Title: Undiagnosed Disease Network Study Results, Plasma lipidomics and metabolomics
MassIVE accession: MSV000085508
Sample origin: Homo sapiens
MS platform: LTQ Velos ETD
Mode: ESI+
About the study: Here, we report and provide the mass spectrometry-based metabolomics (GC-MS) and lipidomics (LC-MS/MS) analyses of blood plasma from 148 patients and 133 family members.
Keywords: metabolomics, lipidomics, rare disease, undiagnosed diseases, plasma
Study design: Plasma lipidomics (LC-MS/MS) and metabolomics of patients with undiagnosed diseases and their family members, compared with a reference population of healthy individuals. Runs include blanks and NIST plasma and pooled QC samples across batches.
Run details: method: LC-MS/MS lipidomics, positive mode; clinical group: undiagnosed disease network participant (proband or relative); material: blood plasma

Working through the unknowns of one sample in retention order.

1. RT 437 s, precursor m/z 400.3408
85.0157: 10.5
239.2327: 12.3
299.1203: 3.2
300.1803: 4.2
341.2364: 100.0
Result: Ion formula probably C23H46NO4+. Much of the strong signal is not assigned to this ion.

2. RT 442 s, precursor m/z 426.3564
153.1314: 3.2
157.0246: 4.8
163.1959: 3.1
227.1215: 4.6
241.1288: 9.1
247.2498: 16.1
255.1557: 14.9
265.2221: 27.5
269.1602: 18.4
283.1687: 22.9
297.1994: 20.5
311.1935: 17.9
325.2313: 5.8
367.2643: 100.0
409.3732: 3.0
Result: Composition C25H48NO4+; not identified further. A better scan would help confirm this.

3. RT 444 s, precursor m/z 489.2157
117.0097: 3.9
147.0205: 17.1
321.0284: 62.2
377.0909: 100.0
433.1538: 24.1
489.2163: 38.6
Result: Mass differences fit C4H8 to 433.1538. Candidate ion formulas, none certain: C23H39O7P2+ (100% of fragment height). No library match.

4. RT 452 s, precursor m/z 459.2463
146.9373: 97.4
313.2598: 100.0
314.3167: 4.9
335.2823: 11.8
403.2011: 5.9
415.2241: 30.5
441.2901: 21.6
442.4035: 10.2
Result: Ion formula probably C21H41NaO7P+. A better scan would help confirm this.

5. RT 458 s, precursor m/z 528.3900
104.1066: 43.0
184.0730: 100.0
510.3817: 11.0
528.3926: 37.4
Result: Mass differences fit H2O to 510.3817. Fragments with one fitting formula: 104.1066 C5H14NO+. Often a marker: 104.1066 (choline); isomers are possible. No formula scored well. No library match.

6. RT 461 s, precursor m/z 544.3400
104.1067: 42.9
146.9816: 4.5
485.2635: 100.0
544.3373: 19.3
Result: Likely the lipid LPC 20:4 (C28H50NO7P, [M+H]+). (p = 0.87).
Peaks:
104.1067 C5H14NO+
485.2635 C25H42O7P+ (C3H9N lost)
544.3373 C28H51NO7P+ precursor

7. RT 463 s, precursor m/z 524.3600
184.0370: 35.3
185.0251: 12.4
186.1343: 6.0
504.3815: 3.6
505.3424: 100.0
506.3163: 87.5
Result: Composition C26H53NO7P+; not identified further. What was isolated is the M+2 isotope of that ion.

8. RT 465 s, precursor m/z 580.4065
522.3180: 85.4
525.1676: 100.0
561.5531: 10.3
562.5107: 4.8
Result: Ion formula probably C28H59N3O7P+. A better scan would help confirm this. Much of the strong signal is not assigned to this ion.

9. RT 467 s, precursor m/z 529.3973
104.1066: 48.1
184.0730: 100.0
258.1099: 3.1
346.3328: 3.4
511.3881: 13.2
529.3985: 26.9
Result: Mass differences fit H2O to 511.3881. Candidate ion formulas, none certain: C32H53N2O4+ (89% of fragment height); C25H58N2O7P+ (96% of fragment height). The first would be C32H52N2O4 as [M+H]+. Assuming C32H53N2O4+: fragment formulas: 511.3881 C32H51N2O3+, 104.1066 C5H14NO+. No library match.

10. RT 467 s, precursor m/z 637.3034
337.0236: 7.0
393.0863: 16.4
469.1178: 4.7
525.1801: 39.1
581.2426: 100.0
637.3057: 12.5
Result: Ion formula probably C33H51O8P2+. This ion alone may not settle the call. (p = 0.67).
Peaks:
337.0236 C11H15O8P2+
393.0863 C15H23O8P2+
469.1178 C21H27O8P2+
525.1801 C25H35O8P2+
581.2426 C29H43O8P2+ (C4H8 lost)
637.3057 C33H51O8P2+ precursor

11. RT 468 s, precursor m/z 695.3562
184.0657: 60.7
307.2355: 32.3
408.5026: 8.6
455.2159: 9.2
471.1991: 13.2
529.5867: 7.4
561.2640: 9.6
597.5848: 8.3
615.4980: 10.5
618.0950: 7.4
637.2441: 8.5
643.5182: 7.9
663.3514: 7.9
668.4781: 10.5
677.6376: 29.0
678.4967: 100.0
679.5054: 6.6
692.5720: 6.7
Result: Ion formula probably C35H57N2O8P2+. This ion alone may not settle the call.

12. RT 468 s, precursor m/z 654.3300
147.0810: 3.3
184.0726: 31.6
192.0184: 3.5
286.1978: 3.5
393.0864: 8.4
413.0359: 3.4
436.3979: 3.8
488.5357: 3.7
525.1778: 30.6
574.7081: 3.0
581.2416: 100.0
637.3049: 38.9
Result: Ion formula probably C33H54NO8P2+. (p = 0.58).
Peaks:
184.0726 C5H15NO4P+
393.0864 C15H23O8P2+
525.1778 C25H35O8P2+
581.2416 C29H43O8P2+ (C4H11N lost)
637.3049 C33H51O8P2+ (NH3 lost)

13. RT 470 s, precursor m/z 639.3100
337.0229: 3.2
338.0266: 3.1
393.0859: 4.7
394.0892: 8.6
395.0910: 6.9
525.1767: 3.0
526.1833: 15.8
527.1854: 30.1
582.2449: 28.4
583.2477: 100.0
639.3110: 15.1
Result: Mass differences fit C4H8 to 583.2477. Candidate ion formulas, none certain: C31H47N2O12+ (68% of fragment height). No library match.

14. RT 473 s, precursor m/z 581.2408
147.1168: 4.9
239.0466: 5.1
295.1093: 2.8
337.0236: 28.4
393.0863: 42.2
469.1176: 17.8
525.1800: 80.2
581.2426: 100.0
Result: Mass differences fit C4H8 to 525.1800. Fragments with one fitting formula: 147.1168 C11H15+. No formula scored well. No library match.

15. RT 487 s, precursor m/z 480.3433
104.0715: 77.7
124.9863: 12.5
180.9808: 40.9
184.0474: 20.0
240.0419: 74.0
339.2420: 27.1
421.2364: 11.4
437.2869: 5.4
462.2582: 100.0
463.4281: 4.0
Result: Composition C24H51NO6P+; not identified further. A better scan would help confirm this.

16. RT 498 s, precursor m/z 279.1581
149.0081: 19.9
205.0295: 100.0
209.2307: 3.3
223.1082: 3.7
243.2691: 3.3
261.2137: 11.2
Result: Composition C16H23O4+; not identified further. A better scan would help confirm this. Much of the strong signal is not assigned to this ion.

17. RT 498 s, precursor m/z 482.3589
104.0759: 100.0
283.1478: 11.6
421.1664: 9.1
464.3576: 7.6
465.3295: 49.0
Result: Composition C24H53NO6P+; not identified further. A better scan would help confirm this.

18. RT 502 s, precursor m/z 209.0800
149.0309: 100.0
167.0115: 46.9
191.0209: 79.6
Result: Likely calcium adduct ion: CaC5H17N2O4+. (p = 0.75)

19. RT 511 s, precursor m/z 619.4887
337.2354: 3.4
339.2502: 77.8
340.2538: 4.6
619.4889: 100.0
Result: Ion formula probably C36H68NaO6+. (p = 0.61).
Peaks:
339.2502 C18H36NaO4+
619.4889 C36H68NaO6+ precursor

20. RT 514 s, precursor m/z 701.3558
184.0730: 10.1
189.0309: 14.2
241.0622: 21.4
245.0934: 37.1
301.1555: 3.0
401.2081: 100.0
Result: Ion formula probably C35H59O10P2+. (p = 0.75).
Peaks:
184.0730 C9H12O4+•
189.0309 C7H10O4P+
241.0622 C11H14O4P+
245.0934 C11H18O4P+
401.2081 C20H34O6P+

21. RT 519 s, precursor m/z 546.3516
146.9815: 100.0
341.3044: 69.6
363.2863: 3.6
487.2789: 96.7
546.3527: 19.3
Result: Likely the lipid LPC 18:0 (C26H54NO7P, [M+Na]+). (p = 0.74).
Peaks:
146.9815 C2H5NaO4P+
341.3044 C21H41O3+
487.2789 C23H45NaO7P+ (C3H9N lost)
546.3527 C26H54NNaO7P+ precursor

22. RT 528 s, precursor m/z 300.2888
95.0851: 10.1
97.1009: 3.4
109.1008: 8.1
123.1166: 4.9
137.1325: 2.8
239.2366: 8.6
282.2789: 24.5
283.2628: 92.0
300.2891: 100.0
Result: [M+H]+ of C18H37NO2; probably Palmitoylethanolamide, CCCCCCCCCCCCCCCC(=O)NCCO or a near isomer. Class: Organonitrogen compounds. (p = 0.74).
Peaks:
95.0851 C7H11+
109.1008 C8H13+
123.1166 C9H15+
239.2366 C16H31O+ (C2H7NO lost)
282.2789 C18H36NO+ (H2O lost)
283.2628 C18H35O2+ (NH3 lost)
300.2891 C18H38NO2+ precursor
Candidates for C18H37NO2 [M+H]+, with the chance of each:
Palmitoylethanolamide, CCCCCCCCCCCCCCCC(=O)NCCO, p=0.74
2-aminoethyl hexadecanoate, CCCCCCCCCCCCCCCC(=O)OCCN, p=0.04
none of these, p=0.22

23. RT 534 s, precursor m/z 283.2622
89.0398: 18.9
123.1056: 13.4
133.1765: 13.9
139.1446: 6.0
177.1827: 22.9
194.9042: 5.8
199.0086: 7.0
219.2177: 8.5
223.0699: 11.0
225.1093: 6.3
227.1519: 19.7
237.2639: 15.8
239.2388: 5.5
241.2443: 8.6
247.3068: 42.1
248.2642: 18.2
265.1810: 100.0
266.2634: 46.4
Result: Ion formula probably C18H35O2+. This ion alone may not settle the call.

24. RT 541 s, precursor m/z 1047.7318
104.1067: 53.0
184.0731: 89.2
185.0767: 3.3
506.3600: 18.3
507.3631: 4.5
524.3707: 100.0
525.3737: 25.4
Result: Composition C52H109N2O14P2+; not identified further. Class: Glycerophospholipids. (p = 0.99).
Peaks:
104.1067 C5H14NO+
184.0731 C5H15NO4P+

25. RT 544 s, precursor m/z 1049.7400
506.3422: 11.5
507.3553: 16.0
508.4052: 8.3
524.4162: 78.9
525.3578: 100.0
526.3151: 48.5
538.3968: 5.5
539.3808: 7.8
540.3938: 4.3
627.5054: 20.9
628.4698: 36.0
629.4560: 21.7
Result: Ion formula probably C52H109N2O14P2+. What was isolated is the M+2 isotope of that ion.
